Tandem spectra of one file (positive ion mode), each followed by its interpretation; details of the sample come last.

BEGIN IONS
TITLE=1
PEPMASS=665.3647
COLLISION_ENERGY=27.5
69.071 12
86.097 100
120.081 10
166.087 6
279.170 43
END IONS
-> Formula candidates: C34H53N2O11+ 0.29. Small ions: 120.081 C8H10N+, 86.097 C5H12N+. Possible markers: 86.097 (leucine or isoleucine immonium).

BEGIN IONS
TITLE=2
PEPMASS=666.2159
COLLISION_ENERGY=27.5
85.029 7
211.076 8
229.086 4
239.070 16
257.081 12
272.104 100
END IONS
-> Formula candidates: C27H41NO16P+ 0.38; C32H37NNaO13+ 0.17. Small ions: 85.029 C4H5O2+.

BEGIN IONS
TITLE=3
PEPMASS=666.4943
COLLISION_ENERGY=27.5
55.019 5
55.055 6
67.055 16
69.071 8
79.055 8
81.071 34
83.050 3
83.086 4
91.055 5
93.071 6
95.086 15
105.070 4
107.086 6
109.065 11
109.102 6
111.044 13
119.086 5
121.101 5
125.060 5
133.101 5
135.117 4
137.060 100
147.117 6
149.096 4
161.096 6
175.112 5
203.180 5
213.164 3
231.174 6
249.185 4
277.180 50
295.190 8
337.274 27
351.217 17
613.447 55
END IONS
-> C38H68NO8+; most likely C38H64O8 as [M+NH4]+. No structure assigned. Confidence 0.87.
Fragment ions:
  613.447 C38H61O6+ (loss of 2 H2O + NH3)
  351.217 C20H31O5+
  337.274 C21H37O3+
  295.190 C17H27O4+
  277.180 C17H25O3+
  249.185 C16H25O2+
  231.174 C16H23O+
  203.180 C15H23+
  175.112 C12H15O+
  161.096 C11H13O+
  147.117 C11H15+
  137.060 C8H9O2+
  135.117 C10H15+
  133.101 C10H13+
  125.060 C7H9O2+
  121.101 C9H13+
  119.086 C9H11+
  111.044 C6H7O2+
  109.102 C8H13+
  109.065 C7H9O+
  107.086 C8H11+
  105.070 C8H9+
  95.086 C7H11+
  93.071 C7H9+
  91.055 C7H7+
  81.071 C6H9+
  79.055 C6H7+
  69.071 C5H9+
  67.055 C5H7+
  55.055 C4H7+
  55.019 C3H3O+

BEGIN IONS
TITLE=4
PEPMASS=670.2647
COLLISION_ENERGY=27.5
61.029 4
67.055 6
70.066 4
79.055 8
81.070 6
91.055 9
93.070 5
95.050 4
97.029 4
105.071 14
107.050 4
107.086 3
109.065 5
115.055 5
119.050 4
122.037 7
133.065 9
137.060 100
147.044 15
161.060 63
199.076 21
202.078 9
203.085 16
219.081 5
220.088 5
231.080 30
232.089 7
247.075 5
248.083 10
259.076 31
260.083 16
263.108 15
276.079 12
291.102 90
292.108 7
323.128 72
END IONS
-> Formula candidates: C26H44N3O17+ 0.09. Small ions: 133.065 C9H9O+, 115.055 C9H7+, 105.071 C8H9+, 91.055 C7H7+, 81.070 C6H9+, 79.055 C6H7+.

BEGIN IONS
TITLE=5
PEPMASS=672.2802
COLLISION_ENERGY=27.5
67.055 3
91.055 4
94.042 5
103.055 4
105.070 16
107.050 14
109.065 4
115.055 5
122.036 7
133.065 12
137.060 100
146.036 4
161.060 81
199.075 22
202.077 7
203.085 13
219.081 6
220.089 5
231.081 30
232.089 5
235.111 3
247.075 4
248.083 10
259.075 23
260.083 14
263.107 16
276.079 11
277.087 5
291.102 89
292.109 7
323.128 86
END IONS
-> Formula candidates: C38H42NO10+ 0.53. Top candidate: [M+H]+ of C38H41NO10. If C38H42NO10+: fragment formulas: 323.128 C20H19O4+, 291.102 C19H15O3+, 277.087 C18H13O3+, 263.107 C18H15O2+, 259.075 C18H11O2+, 247.075 C17H11O2+, 231.081 C17H11O+, 219.081 C16H11O+, 203.085 C16H11+, 199.075 C13H11O2+, 161.060 C10H9O2+, 137.060 C8H9O2+, 133.065 C9H9O+, 115.055 C9H7+, 107.050 C7H7O+, 105.070 C8H9+, 91.055 C7H7+.

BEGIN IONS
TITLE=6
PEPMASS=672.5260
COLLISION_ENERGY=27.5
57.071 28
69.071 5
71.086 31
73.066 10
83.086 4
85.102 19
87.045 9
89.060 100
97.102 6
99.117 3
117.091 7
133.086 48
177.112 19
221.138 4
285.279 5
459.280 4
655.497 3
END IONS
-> [M+NH4]+ of C34H70O11; a weak lead is CCCCCCCCCCCCCCOCCOCCOCCOCCOCCOCCOCCOCCOCCOCCO or something close to it. Class: Organooxygen compounds. Confidence 0.59.
Fragment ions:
  285.279 C18H37O2+
  221.138 C10H21O5+
  177.112 C8H17O4+
  133.086 C6H13O3+
  117.091 C6H13O2+
  97.102 C7H13+
  89.060 C4H9O2+
  87.045 C4H7O2+
  85.102 C6H13+
  83.086 C6H11+
  73.066 C4H9O+
  71.086 C5H11+
  69.071 C5H9+
  57.071 C4H9+
Candidates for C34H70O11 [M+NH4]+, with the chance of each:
  CCCCCCCCCCCCCCOCCOCCOCCOCCOCCOCCOCCOCCOCCOCCO, p=0.59
  other, p=0.41

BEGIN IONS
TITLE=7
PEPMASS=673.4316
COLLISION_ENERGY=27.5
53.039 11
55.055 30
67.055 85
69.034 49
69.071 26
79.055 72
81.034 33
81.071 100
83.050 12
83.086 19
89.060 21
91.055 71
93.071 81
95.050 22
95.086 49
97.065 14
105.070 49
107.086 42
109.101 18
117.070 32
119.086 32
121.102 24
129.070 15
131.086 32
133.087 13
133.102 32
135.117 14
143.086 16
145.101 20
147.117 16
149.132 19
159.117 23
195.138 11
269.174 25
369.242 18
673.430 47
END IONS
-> Small ions: 159.117 C12H15+, 149.132 C11H17+, 147.117 C11H15+, 145.101 C11H13+, 143.086 C11H11+, 135.117 C10H15+, 133.102 C10H13+, 133.087 C6H13O3+, 131.086 C10H11+, 129.070 C10H9+, 121.102 C9H13+, 119.086 C9H11+, 117.070 C9H9+, 109.101 C8H13+, 107.086 C8H11+, 105.070 C8H9+, 97.065 C6H9O+, 95.086 C7H11+, 95.050 C6H7O+, 93.071 C7H9+, 91.055 C7H7+, 89.060 C4H9O2+, 83.086 C6H11+, 83.050 C5H7O+, 81.034 C5H5O+. Possible markers: 91.055 (benzyl or tropylium), 89.060 (polyethylene glycol unit).

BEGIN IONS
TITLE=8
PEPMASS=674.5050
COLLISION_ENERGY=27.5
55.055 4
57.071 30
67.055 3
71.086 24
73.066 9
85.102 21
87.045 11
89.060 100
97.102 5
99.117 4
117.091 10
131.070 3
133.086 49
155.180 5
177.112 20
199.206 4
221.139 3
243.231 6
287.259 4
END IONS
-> [M+NH4]+ of C33H68O12; a weak lead is CCCCCCCCCCCOCCOCCOCCOCCOCCOCCOCCOCCOCCOCCOCCO or something close to it. Class: Organooxygen compounds. Confidence 0.65.
Fragment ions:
  177.112 C8H17O4+
  155.180 C11H23+
  133.086 C6H13O3+
  117.091 C6H13O2+
  97.102 C7H13+
  89.060 C4H9O2+
  87.045 C4H7O2+
  85.102 C6H13+
  73.066 C4H9O+
  71.086 C5H11+
  57.071 C4H9+
Candidates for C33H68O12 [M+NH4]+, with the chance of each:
  CCCCCCCCCCCOCCOCCOCCOCCOCCOCCOCCOCCOCCOCCOCCO, p=0.65
  other, p=0.35

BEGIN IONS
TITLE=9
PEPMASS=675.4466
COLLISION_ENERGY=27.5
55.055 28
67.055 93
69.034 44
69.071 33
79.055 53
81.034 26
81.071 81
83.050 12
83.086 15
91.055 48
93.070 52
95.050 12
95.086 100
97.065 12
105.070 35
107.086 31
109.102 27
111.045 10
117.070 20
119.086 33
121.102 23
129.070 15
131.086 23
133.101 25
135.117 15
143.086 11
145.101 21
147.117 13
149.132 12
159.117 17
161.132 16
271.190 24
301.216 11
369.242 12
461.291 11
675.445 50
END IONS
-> Small ions: 159.117 C12H15+, 149.132 C11H17+, 147.117 C11H15+, 145.101 C11H13+, 143.086 C11H11+, 135.117 C10H15+, 133.101 C10H13+, 131.086 C10H11+, 129.070 C10H9+, 121.102 C9H13+, 119.086 C9H11+, 117.070 C9H9+, 111.045 C6H7O2+, 109.102 C8H13+, 107.086 C8H11+, 105.070 C8H9+, 97.065 C6H9O+, 95.086 C7H11+, 95.050 C6H7O+, 93.070 C7H9+, 91.055 C7H7+, 83.086 C6H11+, 81.071 C6H9+, 81.034 C5H5O+, 79.055 C6H7+. Possible markers: 91.055 (benzyl or tropylium).

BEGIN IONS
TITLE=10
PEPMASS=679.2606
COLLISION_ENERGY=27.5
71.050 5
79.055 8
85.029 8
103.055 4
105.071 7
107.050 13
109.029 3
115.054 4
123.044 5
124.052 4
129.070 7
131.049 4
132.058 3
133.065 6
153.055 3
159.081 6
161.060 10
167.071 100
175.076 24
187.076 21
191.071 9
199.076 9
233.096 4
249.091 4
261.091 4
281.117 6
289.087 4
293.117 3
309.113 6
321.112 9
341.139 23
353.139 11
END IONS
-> Ion formula probably C33H43O15+. Class: Lignan glycosides. Confidence 0.83.
Fragment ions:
  353.139 C21H21O5+
  341.139 C20H21O5+
  321.112 C20H17O4+
  309.113 C19H17O4+
  289.087 C19H13O3+
  281.117 C18H17O3+
  261.091 C18H13O2+
  233.096 C17H13O+
  199.076 C13H11O2+
  191.071 C11H11O3+
  187.076 C12H11O2+
  175.076 C11H11O2+
  167.071 C9H11O3+
  161.060 C10H9O2+
  159.081 C11H11O+
  133.065 C9H9O+
  129.070 C10H9+
  123.044 C7H7O2+
  115.054 C9H7+
  107.050 C7H7O+
  105.071 C8H9+
  85.029 C4H5O2+
  79.055 C6H7+
  71.050 C4H7O+

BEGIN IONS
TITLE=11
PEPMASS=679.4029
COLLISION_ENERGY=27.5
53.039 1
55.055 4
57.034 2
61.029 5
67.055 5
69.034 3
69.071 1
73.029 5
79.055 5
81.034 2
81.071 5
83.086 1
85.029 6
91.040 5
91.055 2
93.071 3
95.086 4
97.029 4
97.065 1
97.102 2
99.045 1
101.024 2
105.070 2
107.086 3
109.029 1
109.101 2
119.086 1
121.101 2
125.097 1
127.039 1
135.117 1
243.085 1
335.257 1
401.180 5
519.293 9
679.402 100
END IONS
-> Small ions: 135.117 C10H15+, 127.039 C6H7O3+, 125.097 C8H13O+, 121.101 C9H13+, 119.086 C9H11+, 109.101 C8H13+, 109.029 C6H5O2+, 107.086 C8H11+, 105.070 C8H9+, 101.024 C4H5O3+, 99.045 C5H7O2+, 97.102 C7H13+, 97.065 C6H9O+, 97.029 C5H5O2+, 95.086 C7H11+, 93.071 C7H9+, 91.055 C7H7+, 91.040 C3H7O3+, 85.029 C4H5O2+, 81.034 C5H5O+. Possible markers: 91.055 (benzyl or tropylium).

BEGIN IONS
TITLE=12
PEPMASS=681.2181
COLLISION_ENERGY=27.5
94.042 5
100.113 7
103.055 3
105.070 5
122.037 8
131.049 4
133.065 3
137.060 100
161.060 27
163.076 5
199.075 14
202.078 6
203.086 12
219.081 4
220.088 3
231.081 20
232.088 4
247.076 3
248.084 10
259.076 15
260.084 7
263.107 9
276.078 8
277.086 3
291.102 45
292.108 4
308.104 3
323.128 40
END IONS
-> Ion formula probably C35H37O14+. Confidence 0.50.
Fragment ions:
  323.128 C20H19O4+
  291.102 C19H15O3+
  263.107 C18H15O2+
  259.076 C18H11O2+
  231.081 C17H11O+
  203.086 C16H11+
  199.075 C13H11O2+
  163.076 C10H11O2+
  161.060 C10H9O2+
  137.060 C8H9O2+
  131.049 C9H7O+
  105.070 C8H9+

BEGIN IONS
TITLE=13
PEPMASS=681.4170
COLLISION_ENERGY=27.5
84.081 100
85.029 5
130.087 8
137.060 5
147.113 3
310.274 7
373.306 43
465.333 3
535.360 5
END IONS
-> Formula candidates: C32H61N2O13+ 0.19. Small ions: 130.087 C6H12NO2+, 85.029 C4H5O2+, 84.081 C5H10N+. Possible markers: 84.081 (lysine or pipecolate immonium).

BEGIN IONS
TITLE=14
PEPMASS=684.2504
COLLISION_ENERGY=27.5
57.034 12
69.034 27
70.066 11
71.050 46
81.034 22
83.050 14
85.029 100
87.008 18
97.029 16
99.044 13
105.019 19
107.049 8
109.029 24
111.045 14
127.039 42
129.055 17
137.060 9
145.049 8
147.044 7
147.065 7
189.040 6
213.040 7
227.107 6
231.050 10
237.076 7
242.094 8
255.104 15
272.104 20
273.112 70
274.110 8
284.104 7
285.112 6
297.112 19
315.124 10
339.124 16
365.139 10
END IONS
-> C31H42NO16+; most likely C31H38O16 as [M+NH4]+. No structure assigned. Confidence 0.75.
Fragment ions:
  365.139 C22H21O5+
  339.124 C20H19O5+
  315.124 C18H19O5+
  272.104 C16H16O4+•
  237.076 C12H13O5+
  231.050 C9H11O7+
  227.107 C15H15O2+
  213.040 C9H9O6+
  189.040 C7H9O6+
  147.065 C6H11O4+
  147.044 C9H7O2+
  145.049 C6H9O4+
  137.060 C8H9O2+
  129.055 C6H9O3+
  127.039 C6H7O3+
  111.045 C6H7O2+
  109.029 C6H5O2+
  107.049 C7H7O+
  105.019 C3H5O4+
  99.044 C5H7O2+
  97.029 C5H5O2+
  87.008 C3H3O3+
  85.029 C4H5O2+
  83.050 C5H7O+
  81.034 C5H5O+
  71.050 C4H7O+
  69.034 C4H5O+
  57.034 C3H5O+

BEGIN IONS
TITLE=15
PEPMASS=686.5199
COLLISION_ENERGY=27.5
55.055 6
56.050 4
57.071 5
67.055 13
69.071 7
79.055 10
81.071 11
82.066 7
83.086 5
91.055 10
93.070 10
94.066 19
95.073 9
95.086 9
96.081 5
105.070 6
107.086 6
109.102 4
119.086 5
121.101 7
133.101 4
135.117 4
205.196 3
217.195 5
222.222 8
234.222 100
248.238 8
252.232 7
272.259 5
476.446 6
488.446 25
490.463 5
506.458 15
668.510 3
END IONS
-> C38H72NO9+; most likely C38H71NO9 as [M+H]+. No structure assigned. Confidence 0.99.
Fragment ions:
  506.458 C32H60NO3+
  490.463 C32H60NO2+
  488.446 C32H58NO2+
  272.259 C16H34NO2+
  252.232 C16H30NO+
  248.238 C17H30N+
  234.222 C16H28N+
  222.222 C15H28N+
  217.195 C16H25+
  133.101 C10H13+
  121.101 C9H13+
  119.086 C9H11+
  107.086 C8H11+
  105.070 C8H9+
  96.081 C6H10N+
  95.086 C7H11+
  94.066 C6H8N+
  93.070 C7H9+
  91.055 C7H7+
  83.086 C6H11+
  82.066 C5H8N+
  81.071 C6H9+
  79.055 C6H7+
  69.071 C5H9+
  67.055 C5H7+
  57.071 C4H9+
  55.055 C4H7+

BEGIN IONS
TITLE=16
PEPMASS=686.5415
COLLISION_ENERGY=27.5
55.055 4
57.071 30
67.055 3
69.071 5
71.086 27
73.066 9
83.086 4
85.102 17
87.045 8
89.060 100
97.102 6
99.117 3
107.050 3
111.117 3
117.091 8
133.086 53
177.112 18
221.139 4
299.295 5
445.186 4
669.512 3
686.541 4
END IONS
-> [M+NH4]+ of C35H72O11; a weak lead is CCCCCCCCCCCCCCCOCCOCCOCCOCCOCCOCCOCCOCCOCCOCCO or something close to it. Class: Organooxygen compounds. Confidence 0.52.
Fragment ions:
  686.541 precursor
  299.295 C19H39O2+
  177.112 C8H17O4+
  133.086 C6H13O3+
  117.091 C6H13O2+
  97.102 C7H13+
  89.060 C4H9O2+
  87.045 C4H7O2+
  85.102 C6H13+
  83.086 C6H11+
  73.066 C4H9O+
  71.086 C5H11+
  69.071 C5H9+
  57.071 C4H9+
Candidates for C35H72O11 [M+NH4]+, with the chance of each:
  CCCCCCCCCCCCCCCOCCOCCOCCOCCOCCOCCOCCOCCOCCOCCO, p=0.40
  other, p=0.60

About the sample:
Study organism: Arundina graminifolia
Mass spectrometer: Q Exactive
Dataset: Reference metabolome of Arundina graminifolia, several tissues, redundant spectra removed
